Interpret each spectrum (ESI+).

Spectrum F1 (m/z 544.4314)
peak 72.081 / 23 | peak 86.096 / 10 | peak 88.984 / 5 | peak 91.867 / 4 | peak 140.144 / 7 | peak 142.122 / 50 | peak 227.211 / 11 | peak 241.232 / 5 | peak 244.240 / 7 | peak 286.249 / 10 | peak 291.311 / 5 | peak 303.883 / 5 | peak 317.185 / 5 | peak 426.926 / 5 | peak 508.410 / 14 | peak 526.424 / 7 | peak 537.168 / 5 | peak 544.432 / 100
C29H58N3O6+; most likely C29H57N3O6 as [M+H]+. No structure assigned. Retention 238 s.
Peaks:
  72.081: C4H10N+
  86.096: C5H12N+
  140.144: C9H18N+
  142.122: C8H16NO+
  227.211: C13H27N2O+
  286.249: C15H32N3O2+
  508.410: C29H54N3O4+ loss of 2 H2O
  544.432: precursor

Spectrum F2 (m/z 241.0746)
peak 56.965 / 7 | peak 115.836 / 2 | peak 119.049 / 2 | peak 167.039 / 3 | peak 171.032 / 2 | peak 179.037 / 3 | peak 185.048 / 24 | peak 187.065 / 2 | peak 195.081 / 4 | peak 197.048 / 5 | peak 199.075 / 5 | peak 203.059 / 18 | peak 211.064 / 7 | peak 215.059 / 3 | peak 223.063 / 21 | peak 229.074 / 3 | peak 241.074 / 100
Mass differences fit H2O to 223.063, CH2O to 211.064. No formula scored well. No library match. Retention 221 s.

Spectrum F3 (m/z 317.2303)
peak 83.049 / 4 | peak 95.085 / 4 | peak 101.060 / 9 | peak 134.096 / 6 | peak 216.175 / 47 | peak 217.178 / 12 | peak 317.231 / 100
C20H30NO2+; most likely C20H29NO2 as [M+H]+. No structure assigned. What was isolated is the M+1 isotope of that ion. Retention 229 s.

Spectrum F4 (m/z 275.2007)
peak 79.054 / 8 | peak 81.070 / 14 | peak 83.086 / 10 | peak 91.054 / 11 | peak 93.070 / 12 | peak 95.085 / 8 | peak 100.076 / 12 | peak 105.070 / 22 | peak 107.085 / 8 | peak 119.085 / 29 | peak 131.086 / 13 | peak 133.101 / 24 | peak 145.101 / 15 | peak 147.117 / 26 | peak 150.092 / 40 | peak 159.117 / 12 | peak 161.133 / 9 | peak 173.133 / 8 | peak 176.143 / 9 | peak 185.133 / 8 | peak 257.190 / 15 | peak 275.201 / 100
The ion is C18H27O2+. Retention 219 s.
Peaks:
  79.054: C6H7+
  81.070: C6H9+
  83.086: C6H11+
  91.054: C7H7+
  93.070: C7H9+
  95.085: C7H11+
  105.070: C8H9+
  107.085: C8H11+
  119.085: C9H11+
  131.086: C10H11+
  133.101: C10H13+
  145.101: C11H13+
  147.117: C11H15+
  159.117: C12H15+
  161.133: C12H17+
  173.133: C13H17+
  185.133: C14H17+ loss of C4H10O2
  257.190: C18H25O+ loss of H2O
  275.201: precursor

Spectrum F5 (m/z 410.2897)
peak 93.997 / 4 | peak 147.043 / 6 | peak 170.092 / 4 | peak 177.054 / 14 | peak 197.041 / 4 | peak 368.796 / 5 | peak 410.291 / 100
Tentative composition C23H40NO5+. This scan alone may not settle the call. Retention 215 s.
Peaks:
  147.043: C9H7O2+
  177.054: C10H9O3+
  410.291: precursor

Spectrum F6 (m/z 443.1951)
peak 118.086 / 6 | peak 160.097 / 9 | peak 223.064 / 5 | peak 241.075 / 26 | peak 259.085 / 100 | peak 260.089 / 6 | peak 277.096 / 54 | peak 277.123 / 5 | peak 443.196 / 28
Fragments with one fitting formula: 160.097 C7H14NO3+, 118.086 C5H12NO2+. No formula scored well. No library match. Retention 222 s.

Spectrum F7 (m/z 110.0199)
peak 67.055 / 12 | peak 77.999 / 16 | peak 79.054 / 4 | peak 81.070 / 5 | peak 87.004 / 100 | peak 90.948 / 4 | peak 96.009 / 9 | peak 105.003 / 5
No formula scored well. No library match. Retention 240 s.

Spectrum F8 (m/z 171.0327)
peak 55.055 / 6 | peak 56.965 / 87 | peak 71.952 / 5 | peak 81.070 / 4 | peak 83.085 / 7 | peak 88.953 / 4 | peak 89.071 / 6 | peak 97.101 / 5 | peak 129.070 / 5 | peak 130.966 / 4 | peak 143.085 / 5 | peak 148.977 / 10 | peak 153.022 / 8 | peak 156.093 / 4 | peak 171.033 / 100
Fragments with one fitting formula: 55.055 C4H7+. No formula scored well. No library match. Retention 221 s.

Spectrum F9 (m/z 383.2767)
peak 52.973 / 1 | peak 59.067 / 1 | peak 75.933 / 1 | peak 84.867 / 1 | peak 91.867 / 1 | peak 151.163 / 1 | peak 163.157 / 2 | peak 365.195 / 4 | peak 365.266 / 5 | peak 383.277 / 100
Tentative composition C20H40NaO5+. This scan alone may not settle the call. Retention 217 s.

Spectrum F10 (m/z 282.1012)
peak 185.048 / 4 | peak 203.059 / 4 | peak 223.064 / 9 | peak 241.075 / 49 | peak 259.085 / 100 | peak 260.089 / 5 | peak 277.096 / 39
Reads as metal adduct ion. Retention 221 s.

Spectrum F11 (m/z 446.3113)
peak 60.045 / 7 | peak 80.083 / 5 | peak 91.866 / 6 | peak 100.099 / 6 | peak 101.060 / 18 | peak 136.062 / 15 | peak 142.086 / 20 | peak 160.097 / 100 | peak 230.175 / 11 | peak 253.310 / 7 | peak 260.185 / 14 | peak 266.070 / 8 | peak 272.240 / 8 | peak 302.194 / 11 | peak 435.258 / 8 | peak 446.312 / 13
Tentative composition C23H44NO7+. Retention 231 s.
Candidates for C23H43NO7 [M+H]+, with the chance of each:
  CCC1CCC(C)C(OC2C(C)CC(C)C(OC3OCC(C)(O)C(NC)C3O)C2O)O1, p=33%
  not listed, p=67%
Peaks:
  60.045: C2H6NO+
  101.060: C5H9O2+
  142.086: C7H12NO2+
  160.097: C7H14NO3+
  230.175: C12H24NO3+
  260.185: C13H26NO4+
  446.312: precursor

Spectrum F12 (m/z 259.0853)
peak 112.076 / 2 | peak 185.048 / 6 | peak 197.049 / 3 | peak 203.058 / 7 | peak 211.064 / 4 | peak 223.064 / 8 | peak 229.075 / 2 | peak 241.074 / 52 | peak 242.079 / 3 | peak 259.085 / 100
Reads as metal adduct ion. Retention 221 s.

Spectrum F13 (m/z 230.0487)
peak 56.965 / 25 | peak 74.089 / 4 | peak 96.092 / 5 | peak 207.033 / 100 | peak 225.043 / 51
Reads as siloxane background ion. Retention 216 s.

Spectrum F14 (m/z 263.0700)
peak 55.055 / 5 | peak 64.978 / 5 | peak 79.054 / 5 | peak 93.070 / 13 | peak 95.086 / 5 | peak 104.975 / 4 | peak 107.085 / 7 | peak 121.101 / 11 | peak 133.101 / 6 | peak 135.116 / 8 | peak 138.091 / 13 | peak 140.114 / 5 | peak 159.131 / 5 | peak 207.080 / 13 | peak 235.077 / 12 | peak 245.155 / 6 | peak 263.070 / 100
Tentative composition C17H11O3+. This scan alone may not settle the call. Retention 224 s.

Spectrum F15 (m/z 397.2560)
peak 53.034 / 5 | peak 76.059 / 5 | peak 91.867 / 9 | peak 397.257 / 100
Tentative composition C20H38NaO6+. This scan alone may not settle the call. Retention 227 s.

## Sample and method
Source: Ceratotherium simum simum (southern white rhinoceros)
Acquired on: Q Exactive
This injection: extract: methanol-water (1:1); setting: zoo; latitude and longitude as deposited: 32.88 N, 117.23 W; health: healthy; sex: female; method: C18 reverse phase, positive ESI, Q Exactive; material: feces
Dataset: SD Zoo - Rhino fecal samples 2019
